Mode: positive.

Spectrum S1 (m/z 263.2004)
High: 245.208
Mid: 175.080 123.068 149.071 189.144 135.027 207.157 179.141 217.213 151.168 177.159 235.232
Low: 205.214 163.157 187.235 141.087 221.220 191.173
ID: The ion is C17H27O2+. A better scan would help confirm this. Much of the strong signal is not assigned to this ion. RT = 657 s

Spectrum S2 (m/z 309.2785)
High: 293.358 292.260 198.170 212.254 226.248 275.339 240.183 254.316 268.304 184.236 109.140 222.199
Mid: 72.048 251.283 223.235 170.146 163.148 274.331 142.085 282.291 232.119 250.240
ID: Best ion formula, uncertain: C20H37O2+. Much of the strong signal is not assigned to this ion. RT = 1409 s

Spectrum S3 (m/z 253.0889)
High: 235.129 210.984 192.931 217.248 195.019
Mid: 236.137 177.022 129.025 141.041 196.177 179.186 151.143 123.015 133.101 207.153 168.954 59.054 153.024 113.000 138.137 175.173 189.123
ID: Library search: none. Formula: undetermined. By mass alone: 133.101 C10H13+. RT = 1828 s

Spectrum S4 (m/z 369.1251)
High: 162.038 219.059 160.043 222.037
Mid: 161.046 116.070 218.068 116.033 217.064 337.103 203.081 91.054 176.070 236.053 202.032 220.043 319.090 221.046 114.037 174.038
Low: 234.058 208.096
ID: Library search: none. Formula: undetermined. By mass alone: 116.070 C5H10NO2+, 91.054 C7H7+. RT = 164 s

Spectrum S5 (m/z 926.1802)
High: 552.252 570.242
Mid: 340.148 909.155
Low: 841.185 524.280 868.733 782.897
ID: Best ion formula, uncertain: C28H47N7O20P3S+. RT = 1527 s

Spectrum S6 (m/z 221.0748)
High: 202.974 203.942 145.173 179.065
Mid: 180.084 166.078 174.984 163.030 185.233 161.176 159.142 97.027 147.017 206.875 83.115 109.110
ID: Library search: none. Formula: undetermined. Losses from the precursor: C2H2O to 179.065. RT = 119 s

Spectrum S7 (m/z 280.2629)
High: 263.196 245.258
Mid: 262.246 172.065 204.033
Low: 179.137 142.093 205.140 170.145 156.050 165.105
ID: The ion is C18H34NO+. A better scan would help confirm this. Much of the strong signal is not assigned to this ion. RT = 1282 s

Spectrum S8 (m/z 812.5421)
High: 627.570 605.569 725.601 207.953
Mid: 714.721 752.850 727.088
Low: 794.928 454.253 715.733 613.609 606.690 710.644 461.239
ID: Best ion formula, uncertain: C44H79NO10P+. RT = 1400 s

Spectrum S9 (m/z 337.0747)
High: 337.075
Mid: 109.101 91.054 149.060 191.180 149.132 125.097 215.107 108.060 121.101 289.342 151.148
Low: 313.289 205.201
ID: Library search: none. Ranked ion formulas (unconfirmed): C18H19Cl2O2+, score 0.43. By mass alone: 121.101 C9H13+, 109.101 C8H13+, 91.054 C7H7+. Often a marker: 91.054 (benzyl or tropylium); isomers are possible. RT = 729 s

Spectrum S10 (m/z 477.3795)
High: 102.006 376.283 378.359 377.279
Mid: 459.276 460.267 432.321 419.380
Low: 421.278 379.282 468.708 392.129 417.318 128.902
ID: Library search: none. Ranked ion formulas (unconfirmed): C27H49N4O3+, score 0.19. RT = 503 s

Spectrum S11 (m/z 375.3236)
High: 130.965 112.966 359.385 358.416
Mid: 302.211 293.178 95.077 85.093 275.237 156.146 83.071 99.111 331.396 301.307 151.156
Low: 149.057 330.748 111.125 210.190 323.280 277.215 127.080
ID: Best ion formula, uncertain: C23H44NaO2+. This ion alone may not settle the call. Much of the strong signal is not assigned to this ion. RT = 1444 s

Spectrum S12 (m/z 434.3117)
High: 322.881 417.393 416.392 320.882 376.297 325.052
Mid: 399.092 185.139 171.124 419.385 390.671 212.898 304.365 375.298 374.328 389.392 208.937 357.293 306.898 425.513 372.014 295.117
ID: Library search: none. Formula: undetermined. By mass alone: 171.124 C7H15N4O+. RT = 749 s

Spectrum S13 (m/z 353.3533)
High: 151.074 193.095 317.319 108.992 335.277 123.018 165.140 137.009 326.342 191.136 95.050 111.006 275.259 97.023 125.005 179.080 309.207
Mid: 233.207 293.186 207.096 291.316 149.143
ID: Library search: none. Formula: undetermined. Losses from the precursor: HCN to 326.342. By mass alone: 95.050 C6H7O+. RT = 1418 s

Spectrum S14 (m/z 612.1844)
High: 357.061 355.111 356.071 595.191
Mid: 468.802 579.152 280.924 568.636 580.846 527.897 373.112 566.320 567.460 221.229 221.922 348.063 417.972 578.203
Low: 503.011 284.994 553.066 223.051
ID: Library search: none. Ranked ion formulas (unconfirmed): C34H30NO10+, score 0.12. RT = 122 s

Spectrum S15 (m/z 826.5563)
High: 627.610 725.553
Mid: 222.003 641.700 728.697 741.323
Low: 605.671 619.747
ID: Best ion formula, uncertain: C43H82NNaO10P+. This ion alone may not settle the call. RT = 720 s

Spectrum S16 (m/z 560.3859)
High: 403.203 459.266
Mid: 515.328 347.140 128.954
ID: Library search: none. Ranked ion formulas (unconfirmed): C33H55NO4P+, score 0.85. Top candidate: [M+H]+ of C33H54NO4P. If C33H55NO4P+: assigned ions: 515.328 C31H48O4P+, 459.266 C27H40O4P+, 403.203 C23H32O4P+, 347.140 C19H24O4P+. Losses from the precursor: C2H7N to 515.328. RT = 1905 s

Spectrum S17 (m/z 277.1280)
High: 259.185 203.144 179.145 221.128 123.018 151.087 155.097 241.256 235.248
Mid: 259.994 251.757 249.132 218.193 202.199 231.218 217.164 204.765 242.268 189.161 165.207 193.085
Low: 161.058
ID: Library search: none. Formula: undetermined. Losses from the precursor: CO to 249.132. By mass alone: 123.018 C5H3N2O2+. RT = 133 s

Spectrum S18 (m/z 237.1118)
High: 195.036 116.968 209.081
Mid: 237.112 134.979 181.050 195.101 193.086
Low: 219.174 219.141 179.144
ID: Best ion formula, uncertain: C13H17O4+. Much of the strong signal is not assigned to this ion. RT = 486 s

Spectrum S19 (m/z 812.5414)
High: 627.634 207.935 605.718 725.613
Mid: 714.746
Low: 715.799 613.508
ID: Best ion formula, uncertain: C44H79NO10P+. A better scan would help confirm this. Much of the strong signal is not assigned to this ion. RT = 731 s

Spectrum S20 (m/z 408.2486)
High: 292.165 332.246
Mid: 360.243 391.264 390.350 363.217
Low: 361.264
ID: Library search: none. Ranked ion formulas (unconfirmed): C21H34N3O5+, score 0.32. RT = 405 s

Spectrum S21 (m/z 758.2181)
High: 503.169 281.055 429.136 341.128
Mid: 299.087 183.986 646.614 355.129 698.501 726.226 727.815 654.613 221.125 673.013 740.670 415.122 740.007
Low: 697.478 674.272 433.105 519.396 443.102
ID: Likely siloxane background ion. A better scan would help confirm this. RT = 1219 s

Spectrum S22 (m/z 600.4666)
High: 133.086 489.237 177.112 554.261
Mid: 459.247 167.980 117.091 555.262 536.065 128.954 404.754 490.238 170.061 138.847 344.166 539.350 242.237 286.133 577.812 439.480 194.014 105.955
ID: Likely Polidocanol, CCCCCCCCCCCCOCCOCCOCCOCCOCCOCCOCCOCCOCCO or a close isomer (C30H62O10, [M+NH4]+). Likely class: Organooxygen compounds. A better scan would help confirm this. RT = 1074 s.
Ranked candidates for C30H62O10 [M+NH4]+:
- Polidocanol, CCCCCCCCCCCCOCCOCCOCCOCCOCCOCCOCCOCCOCCO (0.74)
- other (0.26)
Fragment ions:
- m/z 117.091 C6H13O2+
- m/z 133.086 C6H13O3+
- m/z 177.112 C8H17O4+

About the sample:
Source: Homo sapiens
MS platform: LTQ Orbitrap Velos
Method: lipidomics, positive mode
Treatment: MERS-CoV delta4b mutant infection
Material: Calu-3 2B4 cells
Time: 0 hours
Title: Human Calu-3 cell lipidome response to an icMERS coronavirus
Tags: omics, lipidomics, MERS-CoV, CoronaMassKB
